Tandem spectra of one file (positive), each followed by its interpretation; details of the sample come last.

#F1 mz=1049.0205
Large (above 20% of base peak): m/z 102.1282
Small (below 20%): m/z 85.1018 [C6H13+] / 88.1127
ID: Ion formula probably C67H134NO6+. (p = 0.51). Observed at 30.3 min. Collision energy 30.

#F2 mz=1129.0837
Large (above 20% of base peak): m/z 102.1282
Small (below 20%): m/z 85.1018 [C6H13+]
ID: Ion formula probably C73H142NO6+. Likely class: Glycerolipids. (p = 0.83). Observed at 30.2 min. Collision energy 30.

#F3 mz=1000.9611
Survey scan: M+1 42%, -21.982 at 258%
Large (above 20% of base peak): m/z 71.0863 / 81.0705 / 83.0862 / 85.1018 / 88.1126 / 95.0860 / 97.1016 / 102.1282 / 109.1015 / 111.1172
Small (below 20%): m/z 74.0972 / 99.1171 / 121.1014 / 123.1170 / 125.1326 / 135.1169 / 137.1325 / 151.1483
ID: By mass alone: 135.1169 C10H15+, 125.1326 C9H17+, 123.1170 C9H15+, 121.1014 C9H13+, 111.1172 C8H15+, 109.1015 C8H13+, 102.1282 C6H16N+, 99.1171 C7H15+, 97.1016 C7H13+, 95.0860 C7H11+, 88.1126 C5H14N+, 85.1018 C6H13+, 83.0862 C6H11+, 81.0705 C6H9+, 74.0972 C4H12N+, 71.0863 C5H11+. No formula scored well. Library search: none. Observed at 30.1 min. Collision energy 30.

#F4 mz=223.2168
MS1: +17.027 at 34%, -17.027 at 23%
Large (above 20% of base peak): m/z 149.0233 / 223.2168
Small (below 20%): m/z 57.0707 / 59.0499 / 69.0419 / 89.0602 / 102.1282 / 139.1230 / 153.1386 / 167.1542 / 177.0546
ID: By mass alone: 153.1386 C9H17N2+, 139.1230 C8H15N2+, 102.1282 C6H16N+. No formula scored well. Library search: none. Observed at 30.2 min. Collision energy 30.

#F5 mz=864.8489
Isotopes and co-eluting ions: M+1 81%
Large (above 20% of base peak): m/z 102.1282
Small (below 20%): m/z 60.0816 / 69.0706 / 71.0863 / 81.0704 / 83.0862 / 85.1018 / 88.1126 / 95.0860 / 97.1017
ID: By mass alone: 102.1282 C6H16N+, 97.1017 C7H13+, 95.0860 C7H11+, 88.1126 C5H14N+, 85.1018 C6H13+, 83.0862 C6H11+, 81.0704 C6H9+, 71.0863 C5H11+, 69.0706 C5H9+. No formula scored well. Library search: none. Observed at 30.3 min. Collision energy 30.

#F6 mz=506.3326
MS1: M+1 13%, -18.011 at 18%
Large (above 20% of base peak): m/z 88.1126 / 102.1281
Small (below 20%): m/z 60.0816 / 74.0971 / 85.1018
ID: By mass alone: 102.1281 C6H16N+, 88.1126 C5H14N+, 85.1018 C6H13+, 74.0971 C4H12N+, 60.0816 C3H10N+. Formula candidates: C25H48NO9+ (score 0.81, explains 78%). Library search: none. Observed at 30.3 min. Collision energy 30.

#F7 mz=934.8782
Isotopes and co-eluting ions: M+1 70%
Large (above 20% of base peak): m/z 102.1282
Small (below 20%): m/z 74.0971 / 85.1018 [C6H13+] / 88.1127
ID: Ion formula probably C59H116NO6+. A better scan would help confirm this. (p = 0.90). Observed at 30.2 min. Collision energy 30.

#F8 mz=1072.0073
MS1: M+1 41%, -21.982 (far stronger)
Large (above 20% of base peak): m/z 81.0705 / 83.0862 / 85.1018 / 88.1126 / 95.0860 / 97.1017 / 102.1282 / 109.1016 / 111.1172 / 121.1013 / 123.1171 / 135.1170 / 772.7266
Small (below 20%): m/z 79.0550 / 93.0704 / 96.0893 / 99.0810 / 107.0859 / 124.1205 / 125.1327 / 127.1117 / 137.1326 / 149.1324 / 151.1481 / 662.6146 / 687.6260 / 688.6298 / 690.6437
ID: Ion formula probably C69H132NO6+. The selected precursor is its M+1 isotope peak. (p = 0.72). Observed at 30.2 min. Collision energy 30.

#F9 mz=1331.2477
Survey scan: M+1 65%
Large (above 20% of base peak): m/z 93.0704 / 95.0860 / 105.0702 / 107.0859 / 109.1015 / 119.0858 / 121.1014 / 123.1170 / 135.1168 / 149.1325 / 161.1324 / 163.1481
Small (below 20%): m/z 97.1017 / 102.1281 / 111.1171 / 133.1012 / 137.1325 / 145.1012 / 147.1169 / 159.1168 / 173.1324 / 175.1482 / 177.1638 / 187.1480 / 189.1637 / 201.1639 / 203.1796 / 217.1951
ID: By mass alone: 173.1324 C13H17+, 163.1481 C12H19+, 161.1324 C12H17+, 159.1168 C12H15+, 149.1325 C11H17+, 147.1169 C11H15+, 145.1012 C11H13+, 137.1325 C10H17+, 135.1168 C10H15+, 133.1012 C10H13+, 123.1170 C9H15+, 121.1014 C9H13+, 119.0858 C9H11+, 111.1171 C8H15+, 109.1015 C8H13+, 107.0859 C8H11+, 105.0702 C8H9+, 102.1281 C6H16N+, 97.1017 C7H13+, 95.0860 C7H11+, 93.0704 C7H9+. No formula scored well. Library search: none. Observed at 30.2 min. Collision energy 30.

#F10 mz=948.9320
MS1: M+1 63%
Large (above 20% of base peak): m/z 71.0862 [C5H11+] / 83.0861 [C6H11+] / 85.1017 [C6H13+] / 88.1126 / 97.1016 [C7H13+]
Small (below 20%): m/z 67.0550 [C5H7+] / 69.0706 [C5H9+] / 81.0705 [C6H9+] / 95.0860 [C7H11+] / 99.1173 [C7H15+] / 102.1281 / 109.1015 [C8H13+] / 111.1171 [C8H15+] / 113.1328 [C8H17+] / 123.1170 [C9H15+] / 125.1326 [C9H17+] / 577.5188 / 675.6655 [C45H87O3+]
ID: Ion formula probably C61H122NO5+. (p = 0.58). Observed at 30.2 min. Collision energy 30.

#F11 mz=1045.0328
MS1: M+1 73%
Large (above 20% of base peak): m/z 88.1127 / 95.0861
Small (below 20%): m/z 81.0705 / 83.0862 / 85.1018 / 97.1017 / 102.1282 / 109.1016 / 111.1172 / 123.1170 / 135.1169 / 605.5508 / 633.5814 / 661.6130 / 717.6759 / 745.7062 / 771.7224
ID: By mass alone: 123.1170 C9H15+, 111.1172 C8H15+, 109.1016 C8H13+, 102.1282 C6H16N+, 97.1017 C7H13+, 95.0861 C7H11+, 88.1127 C5H14N+, 85.1018 C6H13+, 83.0862 C6H11+, 81.0705 C6H9+. No formula scored well. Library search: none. Observed at 30.1 min. Collision energy 30.

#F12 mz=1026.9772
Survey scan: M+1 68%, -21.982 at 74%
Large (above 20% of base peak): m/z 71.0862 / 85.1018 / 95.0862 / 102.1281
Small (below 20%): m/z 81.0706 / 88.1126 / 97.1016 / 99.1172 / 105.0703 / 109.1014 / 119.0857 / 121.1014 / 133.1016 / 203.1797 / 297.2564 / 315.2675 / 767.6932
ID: By mass alone: 133.1016 C10H13+, 121.1014 C9H13+, 109.1014 C8H13+, 102.1281 C6H16N+, 99.1172 C7H15+, 97.1016 C7H13+, 95.0862 C7H11+, 88.1126 C5H14N+, 85.1018 C6H13+, 81.0706 C6H9+, 71.0862 C5H11+. No formula scored well. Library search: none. Observed at 30.3 min. Collision energy 30.

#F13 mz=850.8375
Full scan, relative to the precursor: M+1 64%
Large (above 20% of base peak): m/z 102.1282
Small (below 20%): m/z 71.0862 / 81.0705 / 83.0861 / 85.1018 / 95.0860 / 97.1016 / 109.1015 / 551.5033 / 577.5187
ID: By mass alone: 109.1015 C8H13+, 102.1282 C6H16N+, 95.0860 C7H11+, 85.1018 C6H13+, 83.0861 C6H11+, 81.0705 C6H9+, 71.0862 C5H11+. No formula scored well. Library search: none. Observed at 30.2 min. Collision energy 30.

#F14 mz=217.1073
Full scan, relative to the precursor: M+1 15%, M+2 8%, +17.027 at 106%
Large (above 20% of base peak): m/z 80.9485 / 90.9772 / 111.0444 [C6H7O2+ loss of C4H10O3] / 129.0548 [C6H9O3+ loss of C4H8O2] / 155.0703 [C8H11O3+ loss of C2H6O2] / 173.0809 [C8H13O4+ loss of C2H4O] / 217.1070 [C10H17O5+ (precursor)]
Small (below 20%): m/z 68.9791 / 69.0706 [C5H9+ loss of C5H8O5] / 83.0497 [C5H7O+ loss of C5H10O4] / 89.0602 [C4H9O2+ loss of C6H8O3] / 101.0602 [C5H9O2+ loss of C5H8O3] / 199.0966 [C10H15O4+ loss of H2O] / 199.1521
ID: C10H17O5+; most likely C10H16O5 as [M+H]+. No structure assigned. (p = 0.77). Observed at 30.3 min. Collision energy 30.
Possible structures (probability): 0.29 Lactone G (AA-DEG), O=C1CCCCC(=O)OCCOCCO1 as [M+H]+; 0.05 bis(2-hydroxyethyl) hexanedioate, O=C(CCCCC(=O)OCCO)OCCO as [M+H-H2O]+; 0.66 not listed

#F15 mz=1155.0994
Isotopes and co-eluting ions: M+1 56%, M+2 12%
Large (above 20% of base peak): m/z 102.1282
Small (below 20%): m/z 85.1018 [C6H13+]
ID: Ion formula probably C75H144NO6+. A better scan would help confirm this. (p = 0.78). Observed at 30.1 min. Collision energy 30.

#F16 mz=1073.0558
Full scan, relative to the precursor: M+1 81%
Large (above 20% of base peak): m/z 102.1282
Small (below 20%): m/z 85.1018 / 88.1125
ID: By mass alone: 102.1282 C6H16N+, 85.1018 C6H13+. No formula scored well. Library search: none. Observed at 30.2 min. Collision energy 30.

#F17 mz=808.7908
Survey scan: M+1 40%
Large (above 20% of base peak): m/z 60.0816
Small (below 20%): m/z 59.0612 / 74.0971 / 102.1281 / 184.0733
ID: By mass alone: 74.0971 C4H12N+, 60.0816 C3H10N+, 59.0612 C2H7N2+. No formula scored well. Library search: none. Observed at 30.2 min. Collision energy 30.

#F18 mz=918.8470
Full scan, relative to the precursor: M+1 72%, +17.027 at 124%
Large (above 20% of base peak): m/z 88.1126 / 102.1281
Small (below 20%): m/z 74.0971 / 95.0860 [C7H11+]
ID: Ion formula probably C58H112NO6+. (p = 0.83). Observed at 30.2 min. Collision energy 30.

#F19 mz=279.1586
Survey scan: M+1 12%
Large (above 20% of base peak): m/z 149.0234 [C8H5O3+ loss of C8H18O]
Small (below 20%): m/z 57.0708 [C4H9+]
ID: C16H23O4+; most likely C16H22O4 as [M+H]+. No structure assigned. (p = 0.99). Observed at 30.1 min. Collision energy 30.
Possible structures for C16H22O4 [M+H]+ (probability): 0.30 Dibutyl phthalate, CCCCOC(=O)c1ccccc1C(=O)OCCCC; 0.11 Diisobutyl phthalate, CC(C)COC(=O)c1ccccc1C(=O)OCC(C)C; 0.59 not listed

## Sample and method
Organism: Homo sapiens
Instrument: Thermo Q Exactive Orbitrap
Extract: methanol/MTBE/water lipid extraction (upper MTBE phase)
Strain: MiaPaCa-2
Material: pancreatic cancer cells
This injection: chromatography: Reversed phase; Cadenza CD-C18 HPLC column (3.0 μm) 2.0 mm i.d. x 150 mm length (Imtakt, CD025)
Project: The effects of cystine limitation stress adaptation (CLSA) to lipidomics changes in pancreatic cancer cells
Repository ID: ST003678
